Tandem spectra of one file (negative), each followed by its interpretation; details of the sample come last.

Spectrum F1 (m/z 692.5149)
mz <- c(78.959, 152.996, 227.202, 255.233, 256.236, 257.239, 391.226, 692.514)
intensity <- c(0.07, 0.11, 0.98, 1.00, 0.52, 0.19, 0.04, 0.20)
Likely the lipid PE 32:0 (C37H74NO8P, [M-H]-). What was isolated is the M+2 isotope of that ion. RT = 11.2 min CE 35.

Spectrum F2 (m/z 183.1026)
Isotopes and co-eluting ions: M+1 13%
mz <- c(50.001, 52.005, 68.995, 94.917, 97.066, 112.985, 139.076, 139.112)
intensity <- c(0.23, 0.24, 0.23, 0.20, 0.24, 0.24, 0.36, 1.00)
annotation <- c(NA, NA, NA, NA, "C6H9O- (loss of C4H6O2)", NA, "C8H11O2- (loss of C2H4O)", "C9H15O- (loss of CO2)")
C10H15O3-; most likely C10H16O3 as [M-H]-. No structure assigned. RT = 9.0 min CE 35.
Possible structures for C10H16O3 [M-H]- (probability): Pinonic acid, CC(=O)C1CC(CC(=O)O)C1(C)C (0.17); 7-hydroxy-2,4-dimethylocta-2,4-dienoic acid, CC(=CCC(C)O)C=C(C)C(=O)O (0.08); other (0.75)

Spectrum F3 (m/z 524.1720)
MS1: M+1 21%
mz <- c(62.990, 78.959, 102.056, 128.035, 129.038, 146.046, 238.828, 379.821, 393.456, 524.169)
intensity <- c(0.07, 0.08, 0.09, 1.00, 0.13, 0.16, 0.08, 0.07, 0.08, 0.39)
C22H27N4O11-; most likely C22H28N4O11 as [M-H]-. No structure assigned. What was isolated is the M+1 isotope of that ion. RT = 4.7 min CE 35.

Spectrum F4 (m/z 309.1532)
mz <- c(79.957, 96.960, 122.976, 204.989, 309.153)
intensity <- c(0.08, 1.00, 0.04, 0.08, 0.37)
Reads as copper adduct ion (CuC17H28N-). The spectrum may be mixed. RT = 10.5 min CE 35.

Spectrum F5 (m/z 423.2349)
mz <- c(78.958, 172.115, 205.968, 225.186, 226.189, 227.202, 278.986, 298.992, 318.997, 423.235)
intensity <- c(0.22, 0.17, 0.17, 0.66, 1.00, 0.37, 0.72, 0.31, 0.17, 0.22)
Ion formula C19H37NO7P-; adduct and structure open. What was isolated is the M+1 isotope of that ion. The spectrum may be mixed. RT = 10.2 min CE 35.

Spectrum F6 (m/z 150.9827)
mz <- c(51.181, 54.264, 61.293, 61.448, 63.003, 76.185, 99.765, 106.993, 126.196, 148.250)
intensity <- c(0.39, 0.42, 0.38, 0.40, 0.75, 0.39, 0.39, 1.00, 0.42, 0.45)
Tentative composition C2H3N2O4S-. Some main peaks are unassigned, so the spectrum may be mixed. RT = 13.5 min CE 35.

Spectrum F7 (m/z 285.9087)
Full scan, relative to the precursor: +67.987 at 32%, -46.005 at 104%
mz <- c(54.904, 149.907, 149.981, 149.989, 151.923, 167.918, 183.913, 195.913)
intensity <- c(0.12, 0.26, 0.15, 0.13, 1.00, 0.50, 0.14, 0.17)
Reads as inorganic or metal-containing ion. RT = 13.4 min CE 35.

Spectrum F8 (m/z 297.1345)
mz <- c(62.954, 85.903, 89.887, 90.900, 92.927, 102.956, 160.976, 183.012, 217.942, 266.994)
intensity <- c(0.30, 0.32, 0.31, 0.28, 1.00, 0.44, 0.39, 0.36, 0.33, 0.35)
Tentative composition C15H21O6-. This scan alone may not settle the call. Some main peaks are unassigned, so the spectrum may be mixed. The spectrum may be mixed. RT = 8.3 min CE 35.

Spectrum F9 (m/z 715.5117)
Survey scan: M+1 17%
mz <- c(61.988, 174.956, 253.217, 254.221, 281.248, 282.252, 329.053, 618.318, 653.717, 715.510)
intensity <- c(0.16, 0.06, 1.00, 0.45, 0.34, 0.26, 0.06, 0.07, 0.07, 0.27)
Ion formula C39H73NO8P-; adduct and structure open. Class: Glycerophospholipids. What was isolated is the M+1 isotope of that ion. RT = 12.2 min CE 35.

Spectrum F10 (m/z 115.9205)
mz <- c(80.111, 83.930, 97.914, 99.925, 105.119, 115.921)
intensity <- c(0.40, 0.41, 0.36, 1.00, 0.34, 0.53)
Reads as inorganic or metal-containing ion. RT = 6.9 min CE 35.

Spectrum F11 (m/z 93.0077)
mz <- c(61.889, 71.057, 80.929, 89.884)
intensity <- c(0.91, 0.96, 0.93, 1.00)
Reads as inorganic or metal-containing ion. RT = 4.7 min CE 35.

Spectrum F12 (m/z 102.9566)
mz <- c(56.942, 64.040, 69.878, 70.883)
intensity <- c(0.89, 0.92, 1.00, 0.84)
Reads as inorganic or metal-containing ion. RT = 4.1 min CE 35.

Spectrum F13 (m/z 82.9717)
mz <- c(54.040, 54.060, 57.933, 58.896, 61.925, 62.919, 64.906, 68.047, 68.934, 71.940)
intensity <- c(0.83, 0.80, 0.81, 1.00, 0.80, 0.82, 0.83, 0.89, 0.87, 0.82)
Reads as inorganic or metal-containing ion. RT = 4.9 min CE 35.

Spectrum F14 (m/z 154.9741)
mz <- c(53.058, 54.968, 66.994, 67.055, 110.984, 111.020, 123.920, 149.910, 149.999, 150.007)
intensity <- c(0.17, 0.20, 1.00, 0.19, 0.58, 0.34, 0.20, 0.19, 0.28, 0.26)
Losses from the precursor: CO2 to 110.984. RT = 7.3 min CE 35.

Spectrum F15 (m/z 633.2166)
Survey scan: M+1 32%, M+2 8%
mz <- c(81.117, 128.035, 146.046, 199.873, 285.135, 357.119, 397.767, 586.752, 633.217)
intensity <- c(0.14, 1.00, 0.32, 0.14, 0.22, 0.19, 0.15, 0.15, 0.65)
Unassigned. RT = 4.8 min CE 35.

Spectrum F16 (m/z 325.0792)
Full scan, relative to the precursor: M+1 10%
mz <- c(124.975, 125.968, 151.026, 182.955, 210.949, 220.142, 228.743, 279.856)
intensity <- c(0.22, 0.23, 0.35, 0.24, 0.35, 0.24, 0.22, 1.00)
Ion formula C12H13N4O7-; adduct and structure open. This scan alone may not settle the call. Some main peaks are unassigned, so the spectrum may be mixed. RT = 5.0 min CE 35.

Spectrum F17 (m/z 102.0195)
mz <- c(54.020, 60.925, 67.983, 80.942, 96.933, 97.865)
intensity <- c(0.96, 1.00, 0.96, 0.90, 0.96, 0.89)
Reads as inorganic or metal-containing ion. RT = 5.8 min CE 35.

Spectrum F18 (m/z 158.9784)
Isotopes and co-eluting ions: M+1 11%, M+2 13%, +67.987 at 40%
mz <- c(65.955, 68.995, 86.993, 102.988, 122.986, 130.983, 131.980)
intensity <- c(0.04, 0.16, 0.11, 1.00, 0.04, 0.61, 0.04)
Reads as magnesium adduct ion (MgC3H3O6-). RT = 12.0 min CE 35.

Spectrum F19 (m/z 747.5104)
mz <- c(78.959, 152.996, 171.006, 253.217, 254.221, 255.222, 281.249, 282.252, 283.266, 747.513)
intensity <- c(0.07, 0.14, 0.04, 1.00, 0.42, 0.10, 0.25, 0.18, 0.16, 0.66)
Tentative composition C40H74O10P-. RT = 10.7 min CE 35.

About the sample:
Organism: Vibrio cholerae
Mass spectrometer: Thermo Fusion Orbitrap
Sample metadata: strain: N16961 background; material: bacterial cells; method: rp neg
Study: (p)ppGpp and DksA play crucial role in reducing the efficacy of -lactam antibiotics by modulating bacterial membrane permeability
